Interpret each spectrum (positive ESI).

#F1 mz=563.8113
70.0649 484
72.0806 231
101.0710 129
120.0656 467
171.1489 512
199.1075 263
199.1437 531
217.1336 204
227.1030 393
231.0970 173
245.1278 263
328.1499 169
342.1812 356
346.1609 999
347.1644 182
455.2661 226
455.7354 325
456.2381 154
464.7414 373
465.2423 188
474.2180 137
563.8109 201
Low-mass fragments fit 171.1489 C9H19N2O+, 101.0710 C4H9N2O+, 72.0806 C4H10N+, 70.0649 C4H8N+. Commonly read as 70.0649 (proline immonium), though other structures fit. No formula scored well. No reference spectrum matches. Elutes at 336 s.

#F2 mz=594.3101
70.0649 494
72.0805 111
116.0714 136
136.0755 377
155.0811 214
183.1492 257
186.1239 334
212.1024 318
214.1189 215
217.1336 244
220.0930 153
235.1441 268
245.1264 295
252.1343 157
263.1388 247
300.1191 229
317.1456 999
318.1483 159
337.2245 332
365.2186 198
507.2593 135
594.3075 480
Low-mass fragments fit 155.0811 C7H11N2O2+, 136.0755 C8H10NO+, 72.0805 C4H10N+, 70.0649 C4H8N+. Commonly read as 136.0755 (tyrosine immonium), 70.0649 (proline immonium), though other structures fit. No formula scored well. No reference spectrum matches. Elutes at 336 s.

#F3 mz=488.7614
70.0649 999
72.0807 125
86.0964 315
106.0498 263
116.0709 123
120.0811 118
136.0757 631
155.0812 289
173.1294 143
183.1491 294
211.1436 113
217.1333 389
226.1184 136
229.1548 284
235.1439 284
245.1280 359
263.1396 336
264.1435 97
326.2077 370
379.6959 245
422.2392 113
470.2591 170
Low-mass fragments fit 155.0812 C7H11N2O2+, 136.0757 C8H10NO+, 116.0709 C5H10NO2+, 106.0498 C3H8NO3+, 86.0964 C5H12N+, 72.0807 C4H10N+, 70.0649 C4H8N+. Commonly read as 136.0757 (tyrosine immonium), 86.0964 (leucine or isoleucine immonium), 70.0649 (proline immonium), though other structures fit. No formula scored well. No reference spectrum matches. Elutes at 336 s.

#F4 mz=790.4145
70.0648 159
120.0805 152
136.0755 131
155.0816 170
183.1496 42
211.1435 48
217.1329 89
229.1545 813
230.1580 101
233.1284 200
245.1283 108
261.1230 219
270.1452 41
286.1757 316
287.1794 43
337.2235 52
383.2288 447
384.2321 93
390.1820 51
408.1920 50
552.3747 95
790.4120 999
Likely CCC(C)C(NC(=O)C1CCCN1C(=O)CNC(=O)C1CCCN1C(=O)C(Cc1ccccc1)NC(=O)C1CCCN1C(=O)C(N)Cc1ccc(O)cc1)C(=O)O or a close isomer (C41H55N7O9, [M+H]+). Elutes at 337 s.
Chance of each structure for C41H55N7O9 [M+H]+: CCC(C)C(NC(=O)C1CCCN1C(=O)CNC(=O)C1CCCN1C(=O)C(Cc1ccccc1)NC(=O)C1CCCN1C(=O)C(N)Cc1ccc(O)cc1)C(=O)O: 0.73 | not listed: 0.27
Annotated peaks: m/z 790.4120 C41H56N7O9+ precursor | m/z 390.1820 C23H24N3O3+ | m/z 337.2235 C17H29N4O3+ | m/z 286.1757 C13H24N3O4+ | m/z 261.1230 C14H17N2O3+ | m/z 245.1283 C14H17N2O2+ | m/z 233.1284 C13H17N2O2+ | m/z 229.1545 C11H21N2O3+ | m/z 217.1329 C13H17N2O+ | m/z 211.1435 C11H19N2O2+ | m/z 155.0816 C7H11N2O2+ | m/z 136.0755 C8H10NO+ | m/z 70.0648 C4H8N+

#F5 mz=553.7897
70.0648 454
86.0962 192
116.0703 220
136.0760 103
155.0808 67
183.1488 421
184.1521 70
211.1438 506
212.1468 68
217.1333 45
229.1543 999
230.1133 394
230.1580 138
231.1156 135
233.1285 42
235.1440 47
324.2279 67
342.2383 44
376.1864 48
Low-mass fragments fit 136.0760 C8H10NO+, 116.0703 C5H10NO2+, 86.0962 C5H12N+, 70.0648 C4H8N+. Commonly read as 86.0962 (leucine or isoleucine immonium), 70.0648 (proline immonium), though other structures fit. No formula scored well. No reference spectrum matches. Elutes at 337 s.

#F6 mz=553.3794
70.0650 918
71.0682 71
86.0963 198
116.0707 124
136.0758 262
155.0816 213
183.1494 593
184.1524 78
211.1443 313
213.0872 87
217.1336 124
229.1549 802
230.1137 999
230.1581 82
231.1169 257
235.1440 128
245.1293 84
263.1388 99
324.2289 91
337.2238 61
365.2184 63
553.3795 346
Ion C28H50N5O6+, likely [M+H]+ of C28H49N5O6; structure open. The selected precursor is its M+1 isotope peak. Elutes at 338 s.

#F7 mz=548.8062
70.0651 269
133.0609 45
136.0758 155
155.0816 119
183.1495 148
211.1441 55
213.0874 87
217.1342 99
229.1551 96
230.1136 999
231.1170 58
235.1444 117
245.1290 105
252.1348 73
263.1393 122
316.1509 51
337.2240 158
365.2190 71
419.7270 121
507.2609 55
Low-mass fragments fit 155.0816 C7H11N2O2+, 136.0758 C8H10NO+, 70.0651 C4H8N+. Commonly read as 136.0758 (tyrosine immonium), 70.0651 (proline immonium), though other structures fit. No formula scored well. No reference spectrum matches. Elutes at 338 s.

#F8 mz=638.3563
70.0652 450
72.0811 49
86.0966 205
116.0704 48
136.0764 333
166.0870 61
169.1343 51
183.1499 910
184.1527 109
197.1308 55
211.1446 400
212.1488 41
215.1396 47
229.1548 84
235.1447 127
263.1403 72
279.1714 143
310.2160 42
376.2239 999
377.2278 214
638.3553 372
Ion C34H48N5O7+, likely [M+H]+ of C34H47N5O7; structure open. Class: Carboxylic acids and derivatives. Elutes at 339 s.
Chance of each structure for C34H47N5O7 [M+H]+: CC(C)CC(NC(=O)C1CCCN1C(=O)C(NC(=O)C(N)Cc1ccc(O)cc1)C(C)C)C(=O)NC(Cc1ccccc1)C(=O)O (in silico): 0.08 | CCC(C)C(NC(=O)C1CCCN1C(=O)C(NC(=O)C(N)Cc1ccc(O)cc1)C(C)C)C(=O)NC(Cc1ccccc1)C(=O)O (in silico): 0.05 | not listed: 0.87
Annotated peaks: m/z 638.3553 C34H48N5O7+ precursor | m/z 376.2239 C20H30N3O4+ | m/z 310.2160 C21H28NO+ | m/z 279.1714 C15H23N2O3+ | m/z 235.1447 C13H19N2O2+ | m/z 229.1548 C11H21N2O3+ | m/z 215.1396 C10H19N2O3+ | m/z 211.1446 C11H19N2O2+ | m/z 169.1343 C9H17N2O+ | m/z 166.0870 C9H12NO2+ | m/z 136.0764 C8H10NO+ | m/z 116.0704 C5H10NO2+ | m/z 86.0966 C5H12N+ | m/z 72.0811 C4H10N+ | m/z 70.0652 C4H8N+

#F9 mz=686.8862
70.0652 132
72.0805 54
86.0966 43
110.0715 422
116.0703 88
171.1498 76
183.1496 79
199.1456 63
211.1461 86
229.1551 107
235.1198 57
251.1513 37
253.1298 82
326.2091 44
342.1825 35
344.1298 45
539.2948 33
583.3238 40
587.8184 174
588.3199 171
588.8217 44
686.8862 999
Low-mass fragments fit 116.0703 C5H10NO2+, 86.0966 C5H12N+, 72.0805 C4H10N+, 70.0652 C4H8N+. Commonly read as 70.0652 (proline immonium), though other structures fit. No formula scored well. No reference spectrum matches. Elutes at 340 s.

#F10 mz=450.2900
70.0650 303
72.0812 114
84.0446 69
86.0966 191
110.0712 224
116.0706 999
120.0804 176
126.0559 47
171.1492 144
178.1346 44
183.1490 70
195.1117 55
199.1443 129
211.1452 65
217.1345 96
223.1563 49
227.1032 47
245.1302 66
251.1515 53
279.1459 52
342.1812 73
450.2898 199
Low-mass fragments fit 171.1492 C9H19N2O+, 116.0706 C5H10NO2+, 110.0712 C5H8N3+, 86.0966 C5H12N+, 84.0446 C4H6NO+, 72.0812 C4H10N+, 70.0650 C4H8N+. Commonly read as 110.0712 (histidine immonium), 86.0966 (leucine or isoleucine immonium), 70.0650 (proline immonium), though other structures fit. No formula scored well. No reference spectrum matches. Elutes at 340 s.

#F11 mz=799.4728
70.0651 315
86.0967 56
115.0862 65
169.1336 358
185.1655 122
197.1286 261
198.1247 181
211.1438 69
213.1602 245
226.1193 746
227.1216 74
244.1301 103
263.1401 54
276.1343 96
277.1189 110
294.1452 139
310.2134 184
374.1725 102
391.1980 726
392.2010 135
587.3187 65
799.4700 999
Ion C40H63N8O9+, likely [M+H]+ of C40H62N8O9; structure open. Elutes at 341 s.
Annotated peaks: m/z 799.4700 C40H63N8O9+ precursor | m/z 374.1725 C20H20N7O+ | m/z 276.1343 C14H18N3O3+ | m/z 226.1193 C10H16N3O3+ | m/z 213.1602 C11H21N2O2+ | m/z 211.1438 C11H19N2O2+ | m/z 197.1286 C10H17N2O2+ | m/z 185.1655 C10H21N2O+ | m/z 169.1336 C9H17N2O+ | m/z 115.0862 C5H11N2O+ | m/z 86.0967 C5H12N+ | m/z 70.0651 C4H8N+

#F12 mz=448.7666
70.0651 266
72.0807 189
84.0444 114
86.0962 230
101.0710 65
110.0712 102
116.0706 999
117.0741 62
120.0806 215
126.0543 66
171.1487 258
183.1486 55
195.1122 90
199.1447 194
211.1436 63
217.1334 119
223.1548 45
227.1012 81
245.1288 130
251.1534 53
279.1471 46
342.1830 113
Low-mass fragments fit 116.0706 C5H10NO2+, 110.0712 C5H8N3+, 101.0710 C4H9N2O+, 86.0962 C5H12N+, 84.0444 C4H6NO+, 72.0807 C4H10N+, 70.0651 C4H8N+. Commonly read as 86.0962 (leucine or isoleucine immonium), 70.0651 (proline immonium), though other structures fit. No formula scored well. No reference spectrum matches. Elutes at 342 s.

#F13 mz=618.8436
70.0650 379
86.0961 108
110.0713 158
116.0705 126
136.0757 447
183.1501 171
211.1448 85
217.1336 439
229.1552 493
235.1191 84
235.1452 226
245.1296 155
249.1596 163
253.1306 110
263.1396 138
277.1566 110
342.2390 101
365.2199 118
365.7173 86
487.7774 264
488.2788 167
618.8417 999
Low-mass fragments fit 136.0757 C8H10NO+, 116.0705 C5H10NO2+, 110.0713 C5H8N3+, 86.0961 C5H12N+, 70.0650 C4H8N+. Commonly read as 136.0757 (tyrosine immonium), 110.0713 (histidine immonium), 86.0961 (leucine or isoleucine immonium), though other structures fit. No formula scored well. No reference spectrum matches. Elutes at 342 s.

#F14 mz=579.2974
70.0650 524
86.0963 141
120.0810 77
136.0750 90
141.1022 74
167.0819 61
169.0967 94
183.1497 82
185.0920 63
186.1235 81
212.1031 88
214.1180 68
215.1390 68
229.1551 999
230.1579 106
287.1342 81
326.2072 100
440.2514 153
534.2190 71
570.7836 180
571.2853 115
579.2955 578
Low-mass fragments fit 167.0819 C8H11N2O2+, 141.1022 C7H13N2O+, 86.0963 C5H12N+, 70.0650 C4H8N+. Commonly read as 70.0650 (proline immonium), though other structures fit. No formula scored well. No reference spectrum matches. Elutes at 345 s.

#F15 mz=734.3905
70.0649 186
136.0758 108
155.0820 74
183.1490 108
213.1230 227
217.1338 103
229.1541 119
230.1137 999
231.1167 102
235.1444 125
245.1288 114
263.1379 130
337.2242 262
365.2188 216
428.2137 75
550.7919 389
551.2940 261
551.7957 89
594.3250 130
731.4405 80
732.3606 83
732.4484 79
Low-mass fragments fit 155.0820 C7H11N2O2+, 136.0758 C8H10NO+, 70.0649 C4H8N+. Commonly read as 70.0649 (proline immonium), though other structures fit. No formula scored well. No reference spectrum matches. Elutes at 345 s.

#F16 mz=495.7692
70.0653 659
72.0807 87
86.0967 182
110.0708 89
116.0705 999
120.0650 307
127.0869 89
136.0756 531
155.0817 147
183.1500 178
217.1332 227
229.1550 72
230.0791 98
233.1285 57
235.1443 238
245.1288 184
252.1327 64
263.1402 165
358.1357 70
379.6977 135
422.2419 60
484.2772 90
Low-mass fragments fit 155.0817 C7H11N2O2+, 136.0756 C8H10NO+, 127.0869 C6H11N2O+, 120.0650 C4H10NO3+, 116.0705 C5H10NO2+, 110.0708 C5H8N3+, 86.0967 C5H12N+, 72.0807 C4H10N+, 70.0653 C4H8N+. Commonly read as 136.0756 (tyrosine immonium), 86.0967 (leucine or isoleucine immonium), 70.0653 (proline immonium), though other structures fit. No formula scored well. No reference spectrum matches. Elutes at 346 s.

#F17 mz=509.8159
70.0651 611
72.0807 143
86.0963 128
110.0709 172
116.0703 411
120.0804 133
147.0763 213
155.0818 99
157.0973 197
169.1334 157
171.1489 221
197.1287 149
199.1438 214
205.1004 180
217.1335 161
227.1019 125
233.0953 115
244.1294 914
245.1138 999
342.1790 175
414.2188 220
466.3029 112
Low-mass fragments fit 171.1489 C9H19N2O+, 169.1334 C9H17N2O+, 157.0973 C7H13N2O2+, 155.0818 C7H11N2O2+, 147.0763 C5H11N2O3+, 116.0703 C5H10NO2+, 110.0709 C5H8N3+, 86.0963 C5H12N+, 72.0807 C4H10N+, 70.0651 C4H8N+. Commonly read as 110.0709 (histidine immonium), 70.0651 (proline immonium), though other structures fit. No formula scored well. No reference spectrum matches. Elutes at 347 s.

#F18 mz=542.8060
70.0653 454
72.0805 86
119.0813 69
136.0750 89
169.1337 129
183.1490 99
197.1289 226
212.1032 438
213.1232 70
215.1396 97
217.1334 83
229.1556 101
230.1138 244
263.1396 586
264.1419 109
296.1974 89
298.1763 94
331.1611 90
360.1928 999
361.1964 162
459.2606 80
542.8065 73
Low-mass fragments fit 169.1337 C9H17N2O+, 119.0813 C4H11N2O2+, 72.0805 C4H10N+, 70.0653 C4H8N+. Commonly read as 70.0653 (proline immonium), though other structures fit. No formula scored well. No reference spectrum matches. Elutes at 348 s.

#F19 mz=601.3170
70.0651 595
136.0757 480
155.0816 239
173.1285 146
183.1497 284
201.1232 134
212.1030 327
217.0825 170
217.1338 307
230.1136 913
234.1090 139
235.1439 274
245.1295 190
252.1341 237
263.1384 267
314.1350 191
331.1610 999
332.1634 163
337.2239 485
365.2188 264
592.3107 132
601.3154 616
Low-mass fragments fit 173.1285 C8H17N2O2+, 155.0816 C7H11N2O2+, 136.0757 C8H10NO+, 70.0651 C4H8N+. Commonly read as 136.0757 (tyrosine immonium), 70.0651 (proline immonium), though other structures fit. No formula scored well. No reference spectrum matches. Elutes at 348 s.

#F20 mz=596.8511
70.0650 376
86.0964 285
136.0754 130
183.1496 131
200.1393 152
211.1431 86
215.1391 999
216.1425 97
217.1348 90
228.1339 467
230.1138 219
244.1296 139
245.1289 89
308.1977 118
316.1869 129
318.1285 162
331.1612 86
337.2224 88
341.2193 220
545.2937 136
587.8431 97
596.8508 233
Low-mass fragments fit 136.0754 C8H10NO+, 86.0964 C5H12N+, 70.0650 C4H8N+. Commonly read as 86.0964 (leucine or isoleucine immonium), 70.0650 (proline immonium), though other structures fit. No formula scored well. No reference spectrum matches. Elutes at 349 s.

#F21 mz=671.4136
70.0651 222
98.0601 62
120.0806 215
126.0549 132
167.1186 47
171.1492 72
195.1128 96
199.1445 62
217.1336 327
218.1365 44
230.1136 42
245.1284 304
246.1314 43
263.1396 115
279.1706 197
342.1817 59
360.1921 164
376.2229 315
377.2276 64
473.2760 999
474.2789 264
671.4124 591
[M+H]+ of C35H54N6O7; a weak lead is CC(C)CC(NC(=O)C(Cc1ccccc1)NC(=O)C1CCCN1C(=O)C1CCCN1C(=O)C(NC(=O)C(N)C(C)C)C(C)C)C(=O)O or something close to it. Class: Polypeptides. Elutes at 350 s.
Chance of each structure for C35H54N6O7 [M+H]+: CC(C)CC(NC(=O)C(Cc1ccccc1)NC(=O)C1CCCN1C(=O)C1CCCN1C(=O)C(NC(=O)C(N)C(C)C)C(C)C)C(=O)O: 0.57 | CCC(C)C(NC(=O)C(Cc1ccccc1)NC(=O)C1CCCN1C(=O)C1CCCN1C(=O)C(NC(=O)C(N)C(C)C)C(C)C)C(=O)O (in silico): 0.05 | not listed: 0.38
Annotated peaks: m/z 671.4124 C35H55N6O7+ precursor | m/z 473.2760 C25H37N4O5+ | m/z 376.2229 C20H30N3O4+ | m/z 360.1921 C19H26N3O4+ | m/z 342.1817 C19H24N3O3+ | m/z 279.1706 C15H23N2O3+ | m/z 263.1396 C14H19N2O3+ | m/z 245.1284 C14H17N2O2+ | m/z 230.1136 C9H16N3O4+ | m/z 217.1336 C13H17N2O+ | m/z 199.1445 C10H19N2O2+ | m/z 195.1128 C10H15N2O2+ | m/z 171.1492 C9H19N2O+ | m/z 167.1186 C9H15N2O+ | m/z 126.0549 C6H8NO2+ | m/z 98.0601 C5H8NO+ | m/z 70.0651 C4H8N+

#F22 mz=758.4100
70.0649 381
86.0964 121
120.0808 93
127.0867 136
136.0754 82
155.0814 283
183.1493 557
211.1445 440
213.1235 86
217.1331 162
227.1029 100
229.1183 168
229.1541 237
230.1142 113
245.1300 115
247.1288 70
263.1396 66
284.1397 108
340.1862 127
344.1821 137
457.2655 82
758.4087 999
Ion C37H56N7O10+, likely [M+H]+ of C37H55N7O10; structure open. Elutes at 351 s.
Annotated peaks: m/z 758.4087 C37H56N7O10+ precursor | m/z 457.2655 C21H37N4O7+ | m/z 340.1862 C16H26N3O5+ | m/z 284.1397 C16H18N3O2+ | m/z 263.1396 C14H19N2O3+ | m/z 247.1288 C10H19N2O5+ | m/z 229.1541 C11H21N2O3+ | m/z 229.1183 C10H17N2O4+ | m/z 217.1331 C13H17N2O+ | m/z 213.1235 C10H17N2O3+ | m/z 211.1445 C11H19N2O2+ | m/z 155.0814 C7H11N2O2+ | m/z 136.0754 C8H10NO+ | m/z 127.0867 C6H11N2O+ | m/z 86.0964 C5H12N+ | m/z 70.0649 C4H8N+

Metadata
Mass spectrometer: impact
Run type: blank
Data set: Burkholderia trimethoprim LB
Accession: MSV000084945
